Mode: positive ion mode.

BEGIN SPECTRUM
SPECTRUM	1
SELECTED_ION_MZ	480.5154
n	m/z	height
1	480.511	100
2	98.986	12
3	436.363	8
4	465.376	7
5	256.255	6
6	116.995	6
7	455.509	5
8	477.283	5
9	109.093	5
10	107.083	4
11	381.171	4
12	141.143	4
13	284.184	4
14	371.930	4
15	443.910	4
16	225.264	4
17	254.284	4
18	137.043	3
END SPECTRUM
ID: Ion formula probably C32H66NO+. This scan alone may not settle the call. RT 568 s.

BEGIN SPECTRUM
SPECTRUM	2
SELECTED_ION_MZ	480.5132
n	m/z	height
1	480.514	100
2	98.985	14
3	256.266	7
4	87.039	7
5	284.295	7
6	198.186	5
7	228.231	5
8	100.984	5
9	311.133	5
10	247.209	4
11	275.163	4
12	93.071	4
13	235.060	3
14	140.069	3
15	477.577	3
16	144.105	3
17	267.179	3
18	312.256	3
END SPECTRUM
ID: Ion formula probably C32H66NO+. This scan alone may not settle the call. RT 569 s.

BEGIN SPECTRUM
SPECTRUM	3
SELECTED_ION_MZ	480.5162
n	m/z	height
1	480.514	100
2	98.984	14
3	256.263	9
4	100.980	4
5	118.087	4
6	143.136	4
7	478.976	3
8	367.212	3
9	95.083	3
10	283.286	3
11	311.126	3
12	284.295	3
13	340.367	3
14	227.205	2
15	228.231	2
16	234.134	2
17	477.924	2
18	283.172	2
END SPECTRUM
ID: Ion formula probably C32H66NO+. This scan alone may not settle the call. RT 571 s.

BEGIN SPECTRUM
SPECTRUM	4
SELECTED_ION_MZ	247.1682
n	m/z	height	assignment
1	124.087	100	C6H10N3+
2	247.170	26
3	189.114	14
4	83.063	13
5	206.137	10
6	80.949	10
7	161.132	8
8	125.090	7
9	147.115	6
10	149.085	5
11	175.147	4
END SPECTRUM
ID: Ion formula probably C12H19N6+. This scan alone may not settle the call. RT 575 s.

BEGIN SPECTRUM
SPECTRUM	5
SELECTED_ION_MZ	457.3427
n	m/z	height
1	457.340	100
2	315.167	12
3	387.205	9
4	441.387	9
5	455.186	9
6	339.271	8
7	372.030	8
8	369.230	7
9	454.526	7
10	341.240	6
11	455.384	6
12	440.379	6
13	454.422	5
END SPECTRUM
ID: Ion formula probably C28H45N2O3+. This scan alone may not settle the call. RT 575 s.

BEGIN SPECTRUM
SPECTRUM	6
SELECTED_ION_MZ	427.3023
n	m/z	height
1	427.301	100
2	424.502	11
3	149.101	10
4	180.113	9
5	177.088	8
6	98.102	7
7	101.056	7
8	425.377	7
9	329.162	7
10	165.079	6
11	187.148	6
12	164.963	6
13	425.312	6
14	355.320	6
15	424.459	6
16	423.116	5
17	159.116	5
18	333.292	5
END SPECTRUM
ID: Ion formula probably C22H44NaO6+. This scan alone may not settle the call. RT 576 s.

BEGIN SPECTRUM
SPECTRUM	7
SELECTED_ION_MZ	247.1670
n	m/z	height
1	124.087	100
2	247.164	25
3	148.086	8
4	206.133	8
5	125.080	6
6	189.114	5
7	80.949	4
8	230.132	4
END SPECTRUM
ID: Ion formula probably C11H23N2O4+. This scan alone may not settle the call. RT 576 s.

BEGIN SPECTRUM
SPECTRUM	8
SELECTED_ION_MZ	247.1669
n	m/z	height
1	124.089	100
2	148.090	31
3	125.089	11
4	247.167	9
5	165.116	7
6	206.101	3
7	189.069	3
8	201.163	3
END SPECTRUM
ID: Ion formula probably C12H19N6+. This scan alone may not settle the call. Much of the strong signal is not assigned to this ion. RT 577 s.

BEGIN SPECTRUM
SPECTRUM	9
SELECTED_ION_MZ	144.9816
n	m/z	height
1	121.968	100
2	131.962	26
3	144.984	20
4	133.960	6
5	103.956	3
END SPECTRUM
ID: Ion formula probably C2H7ClO3P+. This scan alone may not settle the call. Much of the strong signal is not assigned to this ion. RT 578 s.

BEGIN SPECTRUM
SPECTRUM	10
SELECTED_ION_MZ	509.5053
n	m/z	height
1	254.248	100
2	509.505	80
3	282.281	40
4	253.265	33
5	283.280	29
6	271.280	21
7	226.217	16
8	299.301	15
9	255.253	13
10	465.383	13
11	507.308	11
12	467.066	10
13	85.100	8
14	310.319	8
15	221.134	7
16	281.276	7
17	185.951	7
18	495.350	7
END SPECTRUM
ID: Ion formula probably C32H65N2O2+. This scan alone may not settle the call. RT 581 s.

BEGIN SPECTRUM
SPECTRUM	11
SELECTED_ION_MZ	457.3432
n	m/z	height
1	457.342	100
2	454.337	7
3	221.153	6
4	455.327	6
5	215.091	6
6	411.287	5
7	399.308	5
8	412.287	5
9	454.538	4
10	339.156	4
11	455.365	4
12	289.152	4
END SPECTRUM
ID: Ion formula probably C28H45N2O3+. This scan alone may not settle the call. RT 581 s.

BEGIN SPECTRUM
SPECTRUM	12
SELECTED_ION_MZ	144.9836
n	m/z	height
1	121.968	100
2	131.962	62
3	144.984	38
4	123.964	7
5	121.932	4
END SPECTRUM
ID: Ion formula probably C5H2N2NaS+. This scan alone may not settle the call. Much of the strong signal is not assigned to this ion. RT 581 s.

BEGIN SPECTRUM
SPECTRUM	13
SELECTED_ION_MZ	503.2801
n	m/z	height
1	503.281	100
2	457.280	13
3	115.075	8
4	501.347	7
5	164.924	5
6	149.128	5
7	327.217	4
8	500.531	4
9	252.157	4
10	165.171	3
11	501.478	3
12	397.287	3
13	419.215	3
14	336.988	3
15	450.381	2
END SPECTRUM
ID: By mass alone: 149.128 C6H17N2O2+, 115.075 C6H11O2+. RT 582 s.

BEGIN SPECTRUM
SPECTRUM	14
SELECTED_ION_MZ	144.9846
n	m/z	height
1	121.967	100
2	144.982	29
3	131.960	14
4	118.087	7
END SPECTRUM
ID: Reads as inorganic or metal-containing ion. RT 586 s.

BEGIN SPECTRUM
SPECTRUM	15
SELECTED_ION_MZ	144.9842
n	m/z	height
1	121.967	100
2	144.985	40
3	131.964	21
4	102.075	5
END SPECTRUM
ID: Reads as inorganic or metal-containing ion. RT 586 s.

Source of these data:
Organism or sample type: Homo sapiens
Acquired on: maXis
Study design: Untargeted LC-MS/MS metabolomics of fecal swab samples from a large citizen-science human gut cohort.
Clinical group: unhealthy (not otherwise specified)
Material: feces
Extract: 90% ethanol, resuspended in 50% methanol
Title: AmericanGut3K dataset
Tags: Fecal
